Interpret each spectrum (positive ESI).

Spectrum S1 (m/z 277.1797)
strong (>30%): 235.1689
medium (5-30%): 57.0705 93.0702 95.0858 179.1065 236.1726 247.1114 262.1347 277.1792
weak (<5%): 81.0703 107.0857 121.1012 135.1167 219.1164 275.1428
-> Small ions: 95.0858 C7H11+, 93.0702 C7H9+. Retention 262 s.

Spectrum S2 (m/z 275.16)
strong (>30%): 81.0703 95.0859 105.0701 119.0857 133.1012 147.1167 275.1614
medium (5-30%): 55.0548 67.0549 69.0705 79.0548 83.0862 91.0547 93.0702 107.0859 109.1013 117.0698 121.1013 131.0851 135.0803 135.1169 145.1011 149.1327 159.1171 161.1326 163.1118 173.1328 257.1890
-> Small ions: 163.1118 C11H15O+, 161.1326 C12H17+, 149.1327 C11H17+, 135.0803 C9H11O+, 119.0857 C9H11+, 109.1013 C8H13+, 107.0859 C8H11+, 105.0701 C8H9+, 95.0859 C7H11+, 93.0702 C7H9+, 91.0547 C7H7+, 81.0703 C6H9+, 79.0548 C6H7+. Retention 263 s.

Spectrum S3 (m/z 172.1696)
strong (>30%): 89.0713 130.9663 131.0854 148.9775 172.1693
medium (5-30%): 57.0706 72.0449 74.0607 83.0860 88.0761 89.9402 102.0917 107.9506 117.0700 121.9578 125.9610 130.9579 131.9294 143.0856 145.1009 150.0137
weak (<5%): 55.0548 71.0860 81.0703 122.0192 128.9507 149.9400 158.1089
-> Small ions: 102.0917 C5H12NO+, 88.0761 C4H10NO+, 83.0860 C6H11+, 72.0449 C3H6NO+, 71.0860 C5H11+. Retention 264 s.

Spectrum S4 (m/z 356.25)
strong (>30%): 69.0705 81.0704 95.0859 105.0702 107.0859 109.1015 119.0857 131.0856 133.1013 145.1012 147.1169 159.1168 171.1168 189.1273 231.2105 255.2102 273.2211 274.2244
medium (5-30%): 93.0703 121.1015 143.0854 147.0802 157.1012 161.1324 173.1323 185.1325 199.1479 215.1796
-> Best ion formula, uncertain: C20H35O5+. The selected precursor is its M+1 isotope peak. Retention 265 s.

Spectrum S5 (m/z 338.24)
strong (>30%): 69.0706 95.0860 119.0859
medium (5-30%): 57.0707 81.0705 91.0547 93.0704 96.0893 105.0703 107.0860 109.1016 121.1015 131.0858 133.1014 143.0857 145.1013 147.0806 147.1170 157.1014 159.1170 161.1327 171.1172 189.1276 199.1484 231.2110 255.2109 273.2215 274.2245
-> C20H33O4+; most likely C20H32O4 as [M+H]+. No structure assigned. The selected precursor is its M+1 isotope peak. Retention 266 s.

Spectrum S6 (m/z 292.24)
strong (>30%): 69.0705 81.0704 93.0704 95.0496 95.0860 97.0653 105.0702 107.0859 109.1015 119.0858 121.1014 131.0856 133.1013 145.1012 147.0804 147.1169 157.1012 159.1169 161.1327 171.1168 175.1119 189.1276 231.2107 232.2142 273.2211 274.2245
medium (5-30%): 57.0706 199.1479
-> Small ions: 161.1327 C12H17+, 159.1169 C12H15+, 145.1012 C11H13+, 131.0856 C10H11+, 119.0858 C9H11+, 109.1015 C8H13+, 107.0859 C8H11+, 105.0702 C8H9+, 97.0653 C6H9O+, 95.0860 C7H11+, 95.0496 C6H7O+, 93.0704 C7H9+, 81.0704 C6H9+. Retention 267 s.

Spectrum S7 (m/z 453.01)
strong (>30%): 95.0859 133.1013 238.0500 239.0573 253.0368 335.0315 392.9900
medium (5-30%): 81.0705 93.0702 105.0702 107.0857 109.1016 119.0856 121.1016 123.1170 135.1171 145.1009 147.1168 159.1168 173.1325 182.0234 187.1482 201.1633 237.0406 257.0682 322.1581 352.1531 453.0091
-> Small ions: 173.1325 C13H17+, 159.1168 C12H15+, 145.1009 C11H13+, 119.0856 C9H11+, 109.1016 C8H13+, 107.0857 C8H11+, 105.0702 C8H9+, 95.0859 C7H11+, 93.0702 C7H9+. Retention 267 s.

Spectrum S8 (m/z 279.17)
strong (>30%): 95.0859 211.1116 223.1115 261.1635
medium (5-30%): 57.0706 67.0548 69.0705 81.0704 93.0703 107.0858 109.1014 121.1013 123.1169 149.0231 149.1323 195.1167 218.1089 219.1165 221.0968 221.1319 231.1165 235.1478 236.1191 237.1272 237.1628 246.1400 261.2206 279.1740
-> Small ions: 149.1323 C11H17+, 149.0231 C8H5O3+, 109.1014 C8H13+, 107.0858 C8H11+, 95.0859 C7H11+, 93.0703 C7H9+, 81.0704 C6H9+, 69.0705 C5H9+, 67.0548 C5H7+. Retention 270 s.

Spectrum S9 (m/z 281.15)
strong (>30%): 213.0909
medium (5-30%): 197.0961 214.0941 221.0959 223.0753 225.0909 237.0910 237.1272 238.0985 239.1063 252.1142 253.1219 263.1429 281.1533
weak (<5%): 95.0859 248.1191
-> Not annotated. Retention 270 s.

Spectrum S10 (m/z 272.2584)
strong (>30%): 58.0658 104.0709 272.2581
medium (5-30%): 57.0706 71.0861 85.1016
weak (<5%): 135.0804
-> Small ions: 104.0709 C4H10NO2+, 85.1016 C6H13+, 71.0861 C5H11+. Retention 270 s.

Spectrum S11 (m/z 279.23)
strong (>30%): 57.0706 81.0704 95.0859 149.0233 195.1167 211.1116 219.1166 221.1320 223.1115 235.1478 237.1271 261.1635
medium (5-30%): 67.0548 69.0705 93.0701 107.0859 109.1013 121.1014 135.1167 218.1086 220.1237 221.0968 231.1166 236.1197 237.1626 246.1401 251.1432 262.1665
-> Small ions: 69.0705 C5H9+. Retention 271 s.

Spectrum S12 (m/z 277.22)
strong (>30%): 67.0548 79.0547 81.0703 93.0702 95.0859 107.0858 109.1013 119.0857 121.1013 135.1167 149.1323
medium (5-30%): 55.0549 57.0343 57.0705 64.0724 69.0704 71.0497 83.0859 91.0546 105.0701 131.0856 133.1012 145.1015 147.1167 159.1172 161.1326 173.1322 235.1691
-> Small ions: 71.0497 C4H7O+, 69.0704 C5H9+, 67.0548 C5H7+. Retention 272 s.

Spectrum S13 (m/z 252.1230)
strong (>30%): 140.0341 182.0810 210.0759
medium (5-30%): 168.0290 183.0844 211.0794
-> Small ions: 140.0341 C6H6NO3+. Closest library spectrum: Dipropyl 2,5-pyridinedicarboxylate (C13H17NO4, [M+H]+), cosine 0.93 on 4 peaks; too weak to name it. Retention 273 s.

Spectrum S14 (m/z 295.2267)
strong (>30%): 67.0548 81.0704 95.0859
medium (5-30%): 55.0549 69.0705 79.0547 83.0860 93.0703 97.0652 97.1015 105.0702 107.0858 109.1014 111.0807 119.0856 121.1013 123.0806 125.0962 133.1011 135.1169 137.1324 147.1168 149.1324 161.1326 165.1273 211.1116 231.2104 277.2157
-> Small ions: 165.1273 C11H17O+, 161.1326 C12H17+, 149.1324 C11H17+, 137.1324 C10H17+, 125.0962 C8H13O+, 123.0806 C8H11O+, 119.0856 C9H11+, 111.0807 C7H11O+, 109.1014 C8H13+, 107.0858 C8H11+, 105.0702 C8H9+, 97.1015 C7H13+, 97.0652 C6H9O+, 95.0859 C7H11+, 93.0703 C7H9+, 83.0860 C6H11+, 81.0704 C6H9+, 79.0547 C6H7+, 69.0705 C5H9+. Retention 273 s.

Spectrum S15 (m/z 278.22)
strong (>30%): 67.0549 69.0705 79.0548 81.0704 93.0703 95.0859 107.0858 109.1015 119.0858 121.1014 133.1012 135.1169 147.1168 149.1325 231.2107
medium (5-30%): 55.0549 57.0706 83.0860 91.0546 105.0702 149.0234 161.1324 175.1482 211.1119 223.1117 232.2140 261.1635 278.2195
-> Best ion formula, uncertain: C18H29O2+. The selected precursor is its M+1 isotope peak. Retention 274 s.

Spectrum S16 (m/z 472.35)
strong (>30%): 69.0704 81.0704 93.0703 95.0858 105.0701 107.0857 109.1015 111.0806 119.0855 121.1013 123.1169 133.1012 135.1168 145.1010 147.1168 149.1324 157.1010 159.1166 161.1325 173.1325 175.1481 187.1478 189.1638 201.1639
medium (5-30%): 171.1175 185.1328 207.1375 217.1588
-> Composition C30H47O4+; not identified further. The selected precursor is its M+1 isotope peak. Retention 275 s.

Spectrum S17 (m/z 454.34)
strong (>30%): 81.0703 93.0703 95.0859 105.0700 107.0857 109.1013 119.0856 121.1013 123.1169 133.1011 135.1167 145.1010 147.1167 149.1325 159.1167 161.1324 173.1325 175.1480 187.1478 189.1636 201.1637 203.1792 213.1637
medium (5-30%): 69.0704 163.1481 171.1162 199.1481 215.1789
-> Composition C30H45O3+; not identified further. The selected precursor is its M+1 isotope peak. Retention 276 s.

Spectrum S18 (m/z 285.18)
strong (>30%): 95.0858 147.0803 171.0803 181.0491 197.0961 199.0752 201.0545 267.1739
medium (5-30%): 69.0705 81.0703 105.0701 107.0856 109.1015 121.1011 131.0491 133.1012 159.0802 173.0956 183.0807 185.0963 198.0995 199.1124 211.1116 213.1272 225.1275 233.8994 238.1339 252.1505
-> Small ions: 109.1015 C8H13+, 107.0856 C8H11+, 105.0701 C8H9+, 95.0858 C7H11+, 81.0703 C6H9+. Retention 277 s.

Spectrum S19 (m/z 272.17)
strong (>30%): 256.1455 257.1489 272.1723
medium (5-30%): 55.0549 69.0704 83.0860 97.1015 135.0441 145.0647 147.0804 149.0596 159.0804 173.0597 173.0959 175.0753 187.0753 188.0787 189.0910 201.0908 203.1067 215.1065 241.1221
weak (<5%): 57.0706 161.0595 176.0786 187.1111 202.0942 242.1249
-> Small ions: 97.1015 C7H13+, 83.0860 C6H11+, 69.0704 C5H9+. Retention 278 s.

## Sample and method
Sample origin: Euphorbiaceae
Instrument: Q-Exactive Plus
Preparation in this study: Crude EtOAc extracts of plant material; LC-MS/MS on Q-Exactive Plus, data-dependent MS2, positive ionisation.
Material: plant crude extract
Setting: New Caledonia
Method: Q-Exactive Plus, ddMS2, positive mode
Extract: ethyl acetate
Project: New Caledonian Euphorbiaceae part2
Repository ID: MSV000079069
